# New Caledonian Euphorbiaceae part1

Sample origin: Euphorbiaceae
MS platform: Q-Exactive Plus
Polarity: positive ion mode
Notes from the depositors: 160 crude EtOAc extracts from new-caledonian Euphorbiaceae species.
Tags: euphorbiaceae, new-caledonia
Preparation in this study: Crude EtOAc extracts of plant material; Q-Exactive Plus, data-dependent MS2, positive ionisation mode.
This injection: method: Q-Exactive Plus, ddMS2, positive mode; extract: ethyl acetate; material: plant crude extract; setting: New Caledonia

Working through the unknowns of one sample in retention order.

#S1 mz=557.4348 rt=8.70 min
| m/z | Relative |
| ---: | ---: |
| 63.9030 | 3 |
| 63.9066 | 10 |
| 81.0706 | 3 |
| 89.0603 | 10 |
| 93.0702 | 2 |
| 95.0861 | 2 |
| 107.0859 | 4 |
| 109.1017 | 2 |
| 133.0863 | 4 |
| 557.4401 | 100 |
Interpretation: Small ions: 109.1017 C8H13+, 107.0859 C8H11+, 95.0861 C7H11+, 93.0702 C7H9+, 89.0603 C4H9O2+. Possible markers: 89.0603 (polyethylene glycol unit).

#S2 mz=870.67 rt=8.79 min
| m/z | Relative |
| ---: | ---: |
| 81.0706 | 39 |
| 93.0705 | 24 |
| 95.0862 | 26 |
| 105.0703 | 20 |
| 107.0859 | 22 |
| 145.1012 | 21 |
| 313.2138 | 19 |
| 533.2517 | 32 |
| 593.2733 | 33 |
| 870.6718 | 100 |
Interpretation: Small ions: 145.1012 C11H13+, 107.0859 C8H11+, 105.0703 C8H9+, 95.0862 C7H11+.

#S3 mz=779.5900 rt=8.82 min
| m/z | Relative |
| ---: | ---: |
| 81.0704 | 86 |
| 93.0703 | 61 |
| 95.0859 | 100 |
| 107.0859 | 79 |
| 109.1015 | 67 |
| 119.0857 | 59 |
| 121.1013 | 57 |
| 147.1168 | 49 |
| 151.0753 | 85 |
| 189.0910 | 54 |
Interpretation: Small ions: 147.1168 C11H15+, 119.0857 C9H11+, 109.1015 C8H13+, 107.0859 C8H11+, 95.0859 C7H11+, 93.0703 C7H9+, 81.0704 C6H9+.

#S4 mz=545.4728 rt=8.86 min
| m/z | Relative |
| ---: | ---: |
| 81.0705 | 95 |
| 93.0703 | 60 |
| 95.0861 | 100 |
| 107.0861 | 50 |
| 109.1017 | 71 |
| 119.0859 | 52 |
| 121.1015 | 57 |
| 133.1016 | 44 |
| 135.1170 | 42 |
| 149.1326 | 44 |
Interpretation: Small ions: 149.1326 C11H17+, 119.0859 C9H11+, 109.1017 C8H13+, 107.0861 C8H11+, 95.0861 C7H11+, 93.0703 C7H9+.

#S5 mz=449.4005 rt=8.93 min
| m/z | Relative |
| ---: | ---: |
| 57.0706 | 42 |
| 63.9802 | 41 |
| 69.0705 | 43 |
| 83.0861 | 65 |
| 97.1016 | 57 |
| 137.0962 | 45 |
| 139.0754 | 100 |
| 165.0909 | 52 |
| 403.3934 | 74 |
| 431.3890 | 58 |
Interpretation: Small ions: 137.0962 C9H13O+, 97.1016 C7H13+, 83.0861 C6H11+.

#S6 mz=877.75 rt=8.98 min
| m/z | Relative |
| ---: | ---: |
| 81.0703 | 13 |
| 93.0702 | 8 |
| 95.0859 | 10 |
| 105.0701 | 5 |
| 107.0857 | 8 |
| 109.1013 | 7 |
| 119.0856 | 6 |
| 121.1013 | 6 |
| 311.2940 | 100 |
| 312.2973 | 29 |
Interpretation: Small ions: 119.0856 C9H11+, 109.1013 C8H13+, 107.0857 C8H11+, 95.0859 C7H11+, 93.0702 C7H9+, 81.0703 C6H9+.

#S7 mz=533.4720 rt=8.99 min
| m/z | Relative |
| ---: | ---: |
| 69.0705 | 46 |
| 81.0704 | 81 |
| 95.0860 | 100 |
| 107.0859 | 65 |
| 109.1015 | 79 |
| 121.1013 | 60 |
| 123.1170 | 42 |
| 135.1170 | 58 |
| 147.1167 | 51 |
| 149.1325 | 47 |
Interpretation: Small ions: 149.1325 C11H17+, 147.1167 C11H15+, 123.1170 C9H15+, 109.1015 C8H13+, 107.0859 C8H11+, 95.0860 C7H11+, 81.0704 C6H9+.

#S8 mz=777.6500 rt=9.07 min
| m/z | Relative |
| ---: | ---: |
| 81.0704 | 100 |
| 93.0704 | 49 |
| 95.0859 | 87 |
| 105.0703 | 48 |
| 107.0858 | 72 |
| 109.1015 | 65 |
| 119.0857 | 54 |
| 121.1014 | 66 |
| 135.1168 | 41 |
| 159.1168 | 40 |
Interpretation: Small ions: 159.1168 C12H15+, 119.0857 C9H11+, 109.1015 C8H13+, 107.0858 C8H11+, 105.0703 C8H9+, 95.0859 C7H11+, 93.0704 C7H9+, 81.0704 C6H9+.

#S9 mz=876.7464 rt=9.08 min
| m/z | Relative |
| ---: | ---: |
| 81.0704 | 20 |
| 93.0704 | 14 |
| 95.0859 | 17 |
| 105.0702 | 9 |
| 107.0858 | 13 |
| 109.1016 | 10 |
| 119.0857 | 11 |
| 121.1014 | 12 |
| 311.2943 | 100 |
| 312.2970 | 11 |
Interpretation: Small ions: 119.0857 C9H11+, 109.1016 C8H13+, 107.0858 C8H11+, 105.0702 C8H9+, 95.0859 C7H11+, 93.0704 C7H9+, 81.0704 C6H9+.

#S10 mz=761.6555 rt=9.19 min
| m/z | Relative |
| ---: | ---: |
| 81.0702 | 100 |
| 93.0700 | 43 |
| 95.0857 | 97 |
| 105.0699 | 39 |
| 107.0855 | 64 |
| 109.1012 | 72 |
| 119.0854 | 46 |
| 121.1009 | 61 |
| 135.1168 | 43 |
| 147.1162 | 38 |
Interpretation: Small ions: 119.0854 C9H11+, 109.1012 C8H13+, 107.0855 C8H11+, 105.0699 C8H9+, 95.0857 C7H11+, 93.0700 C7H9+, 81.0702 C6H9+.

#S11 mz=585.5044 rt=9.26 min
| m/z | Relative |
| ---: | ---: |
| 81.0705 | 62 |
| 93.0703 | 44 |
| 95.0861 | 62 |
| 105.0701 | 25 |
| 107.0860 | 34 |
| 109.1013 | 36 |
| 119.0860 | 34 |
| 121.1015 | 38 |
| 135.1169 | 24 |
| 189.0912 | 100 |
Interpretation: Small ions: 119.0860 C9H11+, 109.1013 C8H13+, 107.0860 C8H11+, 105.0701 C8H9+, 95.0861 C7H11+, 93.0703 C7H9+, 81.0705 C6H9+.

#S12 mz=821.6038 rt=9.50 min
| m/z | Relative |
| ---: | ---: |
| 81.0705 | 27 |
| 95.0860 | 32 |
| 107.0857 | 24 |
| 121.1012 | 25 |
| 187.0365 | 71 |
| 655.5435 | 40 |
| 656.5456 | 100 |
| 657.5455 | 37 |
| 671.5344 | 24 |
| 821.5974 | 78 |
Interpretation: Small ions: 107.0857 C8H11+, 95.0860 C7H11+.

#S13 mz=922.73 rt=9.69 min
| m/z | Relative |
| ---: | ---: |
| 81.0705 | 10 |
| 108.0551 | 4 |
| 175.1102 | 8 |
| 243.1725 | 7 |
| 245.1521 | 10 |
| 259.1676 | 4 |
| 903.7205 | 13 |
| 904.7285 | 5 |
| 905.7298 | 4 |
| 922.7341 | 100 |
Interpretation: Not annotated.

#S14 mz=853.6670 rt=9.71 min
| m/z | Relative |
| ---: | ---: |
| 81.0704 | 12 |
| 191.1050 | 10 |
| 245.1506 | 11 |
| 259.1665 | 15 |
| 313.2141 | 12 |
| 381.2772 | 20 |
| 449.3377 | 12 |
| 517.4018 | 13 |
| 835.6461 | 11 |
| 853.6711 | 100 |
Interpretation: Small ions: 81.0704 C6H9+.

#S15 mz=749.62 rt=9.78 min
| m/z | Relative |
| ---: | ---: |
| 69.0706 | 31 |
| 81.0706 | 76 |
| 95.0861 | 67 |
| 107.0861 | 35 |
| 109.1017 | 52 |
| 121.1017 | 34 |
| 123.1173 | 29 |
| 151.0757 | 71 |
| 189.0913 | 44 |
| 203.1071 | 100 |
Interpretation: Small ions: 151.0757 C9H11O2+, 123.1173 C9H15+, 109.1017 C8H13+, 107.0861 C8H11+, 95.0861 C7H11+.
